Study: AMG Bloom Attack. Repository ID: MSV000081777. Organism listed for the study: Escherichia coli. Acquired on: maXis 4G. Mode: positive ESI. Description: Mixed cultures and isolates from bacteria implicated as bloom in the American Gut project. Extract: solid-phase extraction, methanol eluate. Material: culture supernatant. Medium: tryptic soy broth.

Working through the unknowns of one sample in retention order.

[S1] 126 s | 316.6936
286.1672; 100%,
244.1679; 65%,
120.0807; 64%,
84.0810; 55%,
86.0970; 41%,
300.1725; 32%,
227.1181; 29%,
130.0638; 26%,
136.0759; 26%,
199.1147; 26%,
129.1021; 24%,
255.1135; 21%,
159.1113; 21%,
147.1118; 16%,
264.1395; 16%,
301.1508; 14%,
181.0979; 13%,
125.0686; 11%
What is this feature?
Fragments with one fitting formula: 86.0970 C5H12N+, 84.0810 C5H10N+.

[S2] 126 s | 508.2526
508.2524; 100% C22H34N7O7+ precursor,
110.0716; 33% C5H8N3+,
227.1141; 21%,
215.1401; 19% C10H19N2O3+,
419.2081; 13%,
136.0768; 9% C8H10NO+,
86.0966; 8% C5H12N+,
391.2086; 8% C18H27N6O4+,
181.0940; 5%,
420.2079; 5%,
209.1067; 4% C14H13N2+,
506.2581; 3%,
111.0748; 3%,
490.2394; 3% C22H32N7O6+ (loss of H2O),
156.0790; 2% C11H10N+,
83.0576; 2%,
84.0477; 2%,
84.0800; 2% C5H10N+
What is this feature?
Tentative composition C22H34N7O7+.

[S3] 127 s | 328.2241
185.1648; 100% C10H21N2O+,
116.0710; 96% C5H10NO2+,
86.0963; 63% C5H12N+,
213.1607; 43% C11H21N2O2+,
186.1684; 7%,
211.1089; 6% C10H15N2O3+,
229.1582; 6%,
318.1611; 5%,
129.1037; 4%,
214.1591; 3%,
110.0721; 3%,
309.1497; 3%,
87.0999; 3%,
117.0729; 3%,
151.0885; 2%,
305.0997; 2%,
296.1288; 2%,
201.1246; 2%
What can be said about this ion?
[M+H]+ of C16H29N3O4; a weak lead is Leu-Val-Pro, CC(C)CC(N)C(=O)NC(C(=O)N1CCCC1C(=O)O)C(C)C or something close to it. Class: Carboxylic acids and derivatives.
Structure candidates for C16H29N3O4 [M+H]+, most likely first: Ile-Val-Pro, CCC(C)C(N)C(=O)NC(C(=O)N1CCCC1C(=O)O)C(C)C (0.10) | Val-Ile-Pro, CCC(C)C(NC(=O)C(N)C(C)C)C(=O)N1CCCC1C(=O)O (0.08) | Leu-Val-Pro, CC(C)CC(N)C(=O)NC(C(=O)N1CCCC1C(=O)O)C(C)C (0.06) | Val-Leu-Pro, CC(C)CC(NC(=O)C(N)C(C)C)C(=O)N1CCCC1C(=O)O (0.04) | something else (0.72)

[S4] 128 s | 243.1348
86.0966; 100% C5H12N+,
197.1281; 90% C10H17N2O2+ (loss of CH2O2),
225.1257; 54%,
84.0446; 45% C4H6NO+,
156.0749; 19%,
87.0995; 16%,
141.0674; 15%,
120.0801; 14% C8H10N+,
105.0695; 13% C8H9+,
177.0567; 11%,
84.0843; 10%,
129.0632; 10%,
118.0806; 9%,
195.1382; 7%,
93.0715; 7%,
185.1054; 7%,
96.0458; 6% C5H6NO+,
211.1200; 6%
What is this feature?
Ion C11H19N2O4+, likely [M+H]+ of C11H18N2O4; structure open. Class: Carboxylic acids and derivatives. A better scan would help confirm this.
Structure candidates for C11H18N2O4 [M+H]+, most likely first: Pyroglutamylleucine, CC(C)CC(NC(=O)C1CCC(=O)N1)C(=O)O (0.18) | PyroglutamylIsoleucine, CCC(C)C(NC(=O)C1CCC(=O)N1)C(=O)O (0.05) | something else (0.77)

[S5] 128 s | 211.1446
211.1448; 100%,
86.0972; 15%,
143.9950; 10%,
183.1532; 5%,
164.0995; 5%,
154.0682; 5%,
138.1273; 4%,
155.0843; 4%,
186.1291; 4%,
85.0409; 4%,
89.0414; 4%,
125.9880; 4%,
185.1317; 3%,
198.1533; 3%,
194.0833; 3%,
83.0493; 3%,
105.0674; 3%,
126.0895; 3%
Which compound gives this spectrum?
Ion C11H19N2O2+, likely [M+H]+ of C11H18N2O2; structure open.

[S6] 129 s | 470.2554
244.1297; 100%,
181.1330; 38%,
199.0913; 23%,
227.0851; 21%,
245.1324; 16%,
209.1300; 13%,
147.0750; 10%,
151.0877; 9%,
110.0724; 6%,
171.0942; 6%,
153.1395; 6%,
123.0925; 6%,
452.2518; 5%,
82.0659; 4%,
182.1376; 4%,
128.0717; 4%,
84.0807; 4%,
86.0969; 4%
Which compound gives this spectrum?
Fragments with one fitting formula: 153.1395 C9H17N2+, 147.0750 C5H11N2O3+, 123.0925 C7H11N2+.

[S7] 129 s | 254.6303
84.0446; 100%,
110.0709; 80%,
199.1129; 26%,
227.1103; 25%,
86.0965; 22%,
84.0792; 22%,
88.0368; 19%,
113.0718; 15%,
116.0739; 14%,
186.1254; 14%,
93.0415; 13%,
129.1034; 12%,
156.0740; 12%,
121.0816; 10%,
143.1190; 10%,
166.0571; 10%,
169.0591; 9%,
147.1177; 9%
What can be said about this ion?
Not annotated.

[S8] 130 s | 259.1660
84.0810; 100% C5H10N+,
259.1644; 96% C12H23N2O4+ precursor,
129.1015; 74% C6H13N2O+,
116.0700; 50% C5H10NO2+,
130.0860; 32% C6H12NO2+,
86.0943; 21%,
85.0665; 19%,
136.0759; 18% C8H10NO+,
130.1046; 16%,
186.1263; 15%,
147.1101; 14%,
243.1382; 13%,
101.1051; 11%,
85.0851; 11%,
110.0714; 10%,
185.1118; 10%,
156.0797; 9% C11H10N+,
202.1022; 9%
Annotation?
Ion C12H23N2O4+, likely [M+H]+ of C12H22N2O4; structure open. A better scan would help confirm this.
Structure candidates for C12H22N2O4 [M+H]+, most likely first: N6-Cyclopentyloxycarbon-yl-lysine (Cyc), NC(CCCCNC(=O)OC1CCCC1)C(=O)O (0.27) | something else (0.73)

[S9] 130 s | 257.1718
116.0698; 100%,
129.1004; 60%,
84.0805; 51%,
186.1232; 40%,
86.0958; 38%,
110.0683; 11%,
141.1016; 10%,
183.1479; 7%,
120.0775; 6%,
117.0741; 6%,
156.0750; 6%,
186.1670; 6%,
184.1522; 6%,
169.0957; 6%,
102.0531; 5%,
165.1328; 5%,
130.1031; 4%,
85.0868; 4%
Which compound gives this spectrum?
Fragments with one fitting formula: 86.0958 C5H12N+, 84.0805 C5H10N+.

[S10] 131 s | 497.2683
230.1126; 100% C9H16N3O4+,
155.0803; 17% C7H11N2O2+,
127.0860; 13% C6H11N2O+,
231.1160; 10%,
497.2668; 7%,
213.0860; 5%,
268.1630; 5%,
240.1706; 4%,
86.0957; 3%,
133.0613; 3%,
308.1618; 2%,
343.1997; 2%,
110.0693; 2%,
128.0876; 2%,
494.2627; 2%,
244.1283; 2%,
495.2643; 2%,
84.0418; 2%
What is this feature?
[M+H]+ of C22H36N6O7; a weak lead is CCC(C)C(NC(=O)C1CCCN1C(=O)CN)C(=O)N1CCCC1C(=O)NC(CC(N)=O)C(=O)O or something close to it. Class: Polypeptides.
Structure candidates for C22H36N6O7 [M+H]+, most likely first: CCC(C)C(NC(=O)C1CCCN1C(=O)CN)C(=O)N1CCCC1C(=O)NC(CC(N)=O)C(=O)O (0.30) | CC(C)CC(NC(=O)C1CCCN1C(=O)CN)C(=O)N1CCCC1C(=O)NC(CC(N)=O)C(=O)O (in silico) (0.10) | something else (0.60)

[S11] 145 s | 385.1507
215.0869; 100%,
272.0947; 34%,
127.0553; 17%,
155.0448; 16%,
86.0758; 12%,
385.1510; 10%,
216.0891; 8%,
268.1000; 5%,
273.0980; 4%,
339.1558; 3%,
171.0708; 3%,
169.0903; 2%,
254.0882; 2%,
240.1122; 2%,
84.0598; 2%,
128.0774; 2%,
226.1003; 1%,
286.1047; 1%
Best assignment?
Ranked ion formulas (unconfirmed): C19H21N4O5+ 0.28.

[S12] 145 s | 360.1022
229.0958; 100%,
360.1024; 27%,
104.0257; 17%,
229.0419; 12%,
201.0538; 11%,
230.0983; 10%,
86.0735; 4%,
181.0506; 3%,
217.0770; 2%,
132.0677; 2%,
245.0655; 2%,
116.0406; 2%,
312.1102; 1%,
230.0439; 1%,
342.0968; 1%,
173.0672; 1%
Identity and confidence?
Ranked ion formulas (unconfirmed): C17H18N3O4S+ 0.81. If right, neutral C17H17N3O4S, [M+H]+. Assuming C17H18N3O4S+: fragments: 229.0958 C13H13N2O2+, 229.0419 C12H9N2OS+, 201.0538 C12H9O3+.

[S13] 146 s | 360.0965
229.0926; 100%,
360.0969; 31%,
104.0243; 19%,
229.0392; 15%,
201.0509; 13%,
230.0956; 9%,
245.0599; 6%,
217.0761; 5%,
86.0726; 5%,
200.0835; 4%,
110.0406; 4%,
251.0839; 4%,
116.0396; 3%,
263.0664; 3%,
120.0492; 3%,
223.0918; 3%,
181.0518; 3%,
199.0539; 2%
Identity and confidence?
No annotation.

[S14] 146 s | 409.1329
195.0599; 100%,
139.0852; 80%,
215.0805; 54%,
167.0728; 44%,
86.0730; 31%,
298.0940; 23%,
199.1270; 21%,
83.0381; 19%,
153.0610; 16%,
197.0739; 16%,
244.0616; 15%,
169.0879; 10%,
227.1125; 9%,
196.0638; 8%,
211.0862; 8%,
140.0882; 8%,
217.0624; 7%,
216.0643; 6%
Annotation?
Ranked ion formulas (unconfirmed): C21H21N4O3S+ 0.10.

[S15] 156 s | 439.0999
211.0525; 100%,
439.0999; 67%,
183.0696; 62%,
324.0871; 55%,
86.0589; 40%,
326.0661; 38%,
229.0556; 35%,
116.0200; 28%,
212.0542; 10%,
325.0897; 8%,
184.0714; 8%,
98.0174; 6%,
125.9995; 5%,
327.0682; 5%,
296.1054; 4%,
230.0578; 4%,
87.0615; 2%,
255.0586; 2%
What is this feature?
Fragments with one fitting formula: 86.0589 C4H8NO+. Ranked ion formulas (unconfirmed): C19H23N2O6S2+ 0.09.
